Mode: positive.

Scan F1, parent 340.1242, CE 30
strong (>30%): 171.065 [C8H11O4+] 157.050 [C7H9O4+] 85.029 [C4H5O2+] 175.060 [C7H11O5+] 71.013 [C3H3O2+]
medium (5-30%): 117.018 [C4H5O4+] 83.049 [C5H7O+] 189.076 [C8H13O5+] 111.044 [C6H7O2+] 143.070 [C7H11O3+] 97.065 [C6H9O+] 287.076 [C12H15O8+ loss of 2 H2O + NH3] 113.024 [C5H5O3+] 129.055 [C6H9O3+] 127.039 [C6H7O3+] 113.060 [C6H9O2+] 125.060 [C7H9O2+]
weak (<5%): 69.034 [C4H5O+] 322.115 57.034 [C3H5O+]
Result: Ion C12H22NO10+, likely [M+NH4]+ of C12H18O10; structure open. RT = 8.3 min.
Candidates for C12H18O10 [M+NH4]+, with the chance of each: Lepidimoic acid, CC1OC(O)C(OC2OC(C(=O)O)=CC(O)C2O)C(O)C1O (0.17); CC(O)C(O)C(O)C(C=O)OC1OC(C(=O)O)=CC(O)C1O (0.03); other (0.80)

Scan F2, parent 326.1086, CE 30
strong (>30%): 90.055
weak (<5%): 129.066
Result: Low-mass fragments fit 90.055 C3H8NO2+. Candidate ion formulas, none certain: C11H20NO10+ (score 0.89, explains 62%). The first would be C11H19NO10 as [M+H]+. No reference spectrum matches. RT = 8.1 min

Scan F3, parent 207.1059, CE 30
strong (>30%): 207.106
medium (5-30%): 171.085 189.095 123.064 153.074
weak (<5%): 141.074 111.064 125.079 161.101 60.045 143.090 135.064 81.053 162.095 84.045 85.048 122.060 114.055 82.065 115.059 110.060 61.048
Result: Ion formula C8H16NO5+; adduct and structure open. The selected precursor is its M+1 isotope peak. RT = 8.1 min

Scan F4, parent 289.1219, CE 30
strong (>30%): 127.039 [C6H7O3+] 76.039 [C2H6NO2+]
medium (5-30%): 109.029 [C6H5O2+] 81.034 [C5H5O+] 99.044 [C5H7O2+] 114.091 [C6H12NO+] 97.029 [C5H5O2+]
weak (<5%): 85.028 [C4H5O2+] 70.065 [C4H8N+] 116.071 [C5H10NO2+] 199.984
Result: Tentative composition C12H21N2O4S+. Another ion of the same compound would help confirm this. RT = 8.3 min

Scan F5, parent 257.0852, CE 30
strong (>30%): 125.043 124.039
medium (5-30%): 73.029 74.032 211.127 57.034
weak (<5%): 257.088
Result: Ion formula C11H14NO6+; adduct and structure open. The selected precursor is its M+1 isotope peak. RT = 8.2 min

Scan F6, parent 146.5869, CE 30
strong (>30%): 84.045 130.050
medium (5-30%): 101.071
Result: Formula: undetermined. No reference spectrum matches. The spectrum may be mixed. RT = 8.5 min

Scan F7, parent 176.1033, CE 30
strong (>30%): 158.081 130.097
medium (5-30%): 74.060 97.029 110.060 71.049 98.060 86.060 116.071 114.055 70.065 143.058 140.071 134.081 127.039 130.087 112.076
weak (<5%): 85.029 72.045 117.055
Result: Ion C6H14N3O3+, likely [M+H]+ of C6H13N3O3; structure open. The spectrum may be mixed. RT = 8.0 min

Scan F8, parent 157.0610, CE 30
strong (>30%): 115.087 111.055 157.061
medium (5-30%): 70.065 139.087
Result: Ion formula C6H9N2O3+; adduct and structure open. RT = 8.3 min

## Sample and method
Organism: Arabidopsis thaliana
MS platform: Thermo Q Exactive HF hybrid Orbitrap
Method: HILIC amide, positive mode
Material: plant tissue
Title: Arabidopsis Nit1 knockout metabolomics
